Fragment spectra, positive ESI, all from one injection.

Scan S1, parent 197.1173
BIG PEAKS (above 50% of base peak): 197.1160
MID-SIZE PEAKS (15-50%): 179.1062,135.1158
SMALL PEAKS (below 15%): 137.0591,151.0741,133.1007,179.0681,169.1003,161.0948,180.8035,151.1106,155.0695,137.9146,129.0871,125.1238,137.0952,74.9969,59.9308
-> Tentatively Loliolide, CC1(C)CC(O)CC2(C)OC(=O)C=C12 (C11H16O3, [M+H]+). (p = 0.59). RT 0.1 min.
Candidates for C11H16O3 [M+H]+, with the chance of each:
  Loliolide, CC1(C)CC(O)CC2(C)OC(=O)C=C12 0.59
  none of these 0.41
Assigned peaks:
  133.1007 C10H13+ loss of CH2O2 + H2O
  135.1158 C10H15+ loss of CH2O3
  137.0591 C8H9O2+ loss of C3H8O
  137.0952 C9H13O+ loss of C2H4O2
  151.0741 C9H11O2+ loss of C2H6O
  151.1106 C10H15O+ loss of CH2O2
  155.0695 C8H11O3+ loss of C3H6
  161.0948 C11H13O+ loss of 2 H2O
  179.1062 C11H15O2+ loss of H2O
  197.1160 C11H17O3+ precursor

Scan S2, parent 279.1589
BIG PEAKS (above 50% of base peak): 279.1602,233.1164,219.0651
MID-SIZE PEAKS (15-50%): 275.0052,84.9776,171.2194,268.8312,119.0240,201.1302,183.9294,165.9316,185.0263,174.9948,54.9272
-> Ion formula probably C16H23O4+. RT 0.5 min.

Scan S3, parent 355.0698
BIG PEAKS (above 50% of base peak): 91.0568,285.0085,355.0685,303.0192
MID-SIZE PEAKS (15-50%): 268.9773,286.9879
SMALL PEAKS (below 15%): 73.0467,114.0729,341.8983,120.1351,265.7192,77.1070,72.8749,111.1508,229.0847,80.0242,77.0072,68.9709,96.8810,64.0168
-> Reads as siloxane background ion. This scan alone may not settle the call. (p = 0.93). RT 0.5 min.

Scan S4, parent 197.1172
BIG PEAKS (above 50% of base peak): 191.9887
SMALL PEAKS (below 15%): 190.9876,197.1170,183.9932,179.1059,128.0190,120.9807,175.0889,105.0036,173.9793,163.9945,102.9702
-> Ion formula C11H17O3+; adduct and structure open. This scan alone may not settle the call. Some main peaks are unassigned, so the spectrum may be mixed. RT 0.6 min.

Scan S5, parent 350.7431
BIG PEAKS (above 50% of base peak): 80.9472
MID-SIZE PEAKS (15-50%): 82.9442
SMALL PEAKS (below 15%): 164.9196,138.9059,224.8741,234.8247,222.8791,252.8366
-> Reads as inorganic or metal-containing ion. (p = 0.80). RT 0.6 min.

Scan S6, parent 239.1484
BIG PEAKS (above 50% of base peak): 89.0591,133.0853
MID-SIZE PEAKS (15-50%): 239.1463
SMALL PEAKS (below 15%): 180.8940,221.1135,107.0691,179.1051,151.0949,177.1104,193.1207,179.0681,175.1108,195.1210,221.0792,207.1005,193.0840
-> Likely formula C10H22O6 ([M+H]+, ion C10H23O6+). This scan alone may not settle the call. (p = 0.86). RT 0.8 min.
Candidates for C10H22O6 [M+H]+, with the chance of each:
  pentaethylene glycol, OCCOCCOCCOCCOCCO 0.35
  none of these 0.65
Assigned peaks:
  89.0591 C4H9O2+
  107.0691 C4H11O3+
  133.0853 C6H13O3+
  151.0949 C6H15O4+ loss of C4H8O2
  177.1104 C8H17O4+ loss of C2H6O2
  195.1210 C8H19O5+ loss of C2H4O
  239.1463 C10H23O6+ precursor

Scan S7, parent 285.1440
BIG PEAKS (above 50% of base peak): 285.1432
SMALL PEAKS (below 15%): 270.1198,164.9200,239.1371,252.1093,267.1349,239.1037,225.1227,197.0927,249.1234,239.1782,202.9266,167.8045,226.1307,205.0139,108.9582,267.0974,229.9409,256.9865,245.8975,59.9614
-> Tentatively Palythene, CC=CNC1=C(OC)C(=NCC(=O)O)CC(O)(CO)C1 (C13H20N2O5, [M+H]+). Class: Carboxylic acids and derivatives. This scan alone may not settle the call. (p = 0.69). RT 0.9 min.
Candidates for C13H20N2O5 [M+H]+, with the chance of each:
  Palythene, CC=CNC1=C(OC)C(=NCC(=O)O)CC(O)(CO)C1 0.69
  none of these 0.31
Assigned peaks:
  225.1227 C11H17N2O3+ loss of C2H4O2
  239.1371 C12H19N2O3+ loss of CH2O2
  252.1093 C12H16N2O4+•
  270.1198 C12H18N2O5+•
  285.1432 C13H21N2O5+ precursor

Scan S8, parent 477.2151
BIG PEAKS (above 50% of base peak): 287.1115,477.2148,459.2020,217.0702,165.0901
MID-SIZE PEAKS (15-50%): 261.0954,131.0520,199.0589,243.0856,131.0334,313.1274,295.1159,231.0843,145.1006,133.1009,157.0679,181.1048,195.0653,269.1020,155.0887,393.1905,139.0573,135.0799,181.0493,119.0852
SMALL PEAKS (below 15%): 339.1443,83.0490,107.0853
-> Mass differences fit H2O to 459.2020. Low-mass fragments fit 145.1006 C11H13+, 135.0799 C9H11O+, 133.1009 C10H13+, 131.0334 C5H7O4+, 119.0852 C9H11+, 107.0853 C8H11+, 83.0490 C5H7O+. RT 0.9 min.

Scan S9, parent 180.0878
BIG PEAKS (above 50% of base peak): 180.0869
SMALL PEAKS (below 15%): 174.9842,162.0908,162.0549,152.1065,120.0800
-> Low-mass fragments fit 120.0800 C8H10N+. RT 1.0 min.

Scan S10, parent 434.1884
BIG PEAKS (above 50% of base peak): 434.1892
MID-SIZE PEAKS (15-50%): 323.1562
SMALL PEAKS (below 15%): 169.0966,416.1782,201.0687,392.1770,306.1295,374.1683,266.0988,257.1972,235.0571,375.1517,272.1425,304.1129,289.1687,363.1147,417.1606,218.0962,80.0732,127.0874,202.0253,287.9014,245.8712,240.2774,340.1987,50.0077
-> Mass differences fit NH3 to 417.1606, C2H2O to 392.1770. Low-mass fragments fit 169.0966 C8H13N2O2+. Ranked ion formulas (unconfirmed): C19H29N3NaO7+ 0.36; C25H28N3O2S+ 0.28. RT 1.0 min.

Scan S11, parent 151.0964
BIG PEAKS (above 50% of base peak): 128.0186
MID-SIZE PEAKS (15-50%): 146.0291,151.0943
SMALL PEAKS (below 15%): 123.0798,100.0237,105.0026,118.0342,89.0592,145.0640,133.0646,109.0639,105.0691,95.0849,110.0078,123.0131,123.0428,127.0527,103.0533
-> Likely formula C6H14O4 ([M+H]+, ion C6H15O4+). RT 1.0 min.

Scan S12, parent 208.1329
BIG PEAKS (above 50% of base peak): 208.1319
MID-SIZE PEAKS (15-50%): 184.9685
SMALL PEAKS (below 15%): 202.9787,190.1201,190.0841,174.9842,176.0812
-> Ion formula probably C12H18NO2+. Another ion of the same compound would help confirm this. RT 1.1 min.

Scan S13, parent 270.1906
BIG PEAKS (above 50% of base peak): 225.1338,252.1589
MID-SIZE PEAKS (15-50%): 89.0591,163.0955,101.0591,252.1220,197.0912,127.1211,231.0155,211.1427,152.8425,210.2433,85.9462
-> No confident match or formula. RT 1.2 min.

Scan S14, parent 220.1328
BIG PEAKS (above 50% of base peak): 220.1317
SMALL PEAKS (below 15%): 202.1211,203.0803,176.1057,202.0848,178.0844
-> Likely formula C13H17NO2 ([M+H]+, ion C13H18NO2+). RT 1.2 min.

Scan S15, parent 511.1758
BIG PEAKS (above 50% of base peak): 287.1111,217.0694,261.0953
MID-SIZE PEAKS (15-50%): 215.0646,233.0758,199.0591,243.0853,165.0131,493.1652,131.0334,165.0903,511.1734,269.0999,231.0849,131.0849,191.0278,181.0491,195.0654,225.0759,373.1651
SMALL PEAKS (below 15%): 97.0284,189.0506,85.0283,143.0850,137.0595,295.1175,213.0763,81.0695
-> Low-mass fragments fit 143.0850 C11H11+, 137.0595 C8H9O2+, 131.0849 C10H11+, 131.0334 C5H7O4+, 97.0284 C5H5O2+, 85.0283 C4H5O2+, 81.0695 C6H9+. RT 1.2 min.

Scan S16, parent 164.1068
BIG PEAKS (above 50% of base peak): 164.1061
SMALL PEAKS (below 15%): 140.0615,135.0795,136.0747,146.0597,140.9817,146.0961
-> Likely formula C10H13NO ([M+H]+, ion C10H14NO+). RT 1.2 min.

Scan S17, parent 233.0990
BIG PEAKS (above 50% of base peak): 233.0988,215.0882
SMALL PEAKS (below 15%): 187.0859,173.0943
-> Mass differences fit H2O to 215.0882. Ranked ion formulas (unconfirmed): C14H17OS+ 0.70. RT 1.3 min.

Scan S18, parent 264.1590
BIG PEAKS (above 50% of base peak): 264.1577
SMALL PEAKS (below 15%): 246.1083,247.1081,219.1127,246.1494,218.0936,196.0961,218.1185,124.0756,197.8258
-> Ion formula C15H22NO3+; adduct and structure open. This scan alone may not settle the call. RT 1.4 min.

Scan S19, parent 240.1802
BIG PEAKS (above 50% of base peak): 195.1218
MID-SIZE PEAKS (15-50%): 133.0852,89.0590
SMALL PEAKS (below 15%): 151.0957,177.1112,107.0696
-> [M+NH4]+ of C10H22O5, probably 3,6,9,12-Tetraoxatetradecan-1-ol, CCOCCOCCOCCOCCO. (p = 0.73). RT 1.5 min.
Candidates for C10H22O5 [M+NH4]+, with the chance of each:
  3,6,9,12-Tetraoxatetradecan-1-ol, CCOCCOCCOCCOCCO 0.73
  none of these 0.27
Assigned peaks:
  89.0590 C4H9O2+
  107.0696 C4H11O3+ (*OCCOCCO)
  151.0957 C6H15O4+ (*OCCOCCOCCO)
  177.1112 C8H17O4+ loss of C2H9NO
  195.1218 C8H19O5+ loss of C2H7N

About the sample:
Source given for the study: environmental samples
MS platform: LTQ Orbitrap Elite
Study design: Coastal water and aerosol were sampled near a polluted river mouth and a reference pier to test whether coastal water pollution transfers to the air in sea spray aerosol. Non-targeted LC-MS/MS profiled dissolved organic matter in water and aerosol extracts from several sites.
This injection: setting: surf zone; latitude and longitude as deposited: 32.63 N, 117.14 W; extract: PPL solid-phase extraction; method: LC-MS/MS positive mode, LTQ Orbitrap Elite; material: seawater or river water
Data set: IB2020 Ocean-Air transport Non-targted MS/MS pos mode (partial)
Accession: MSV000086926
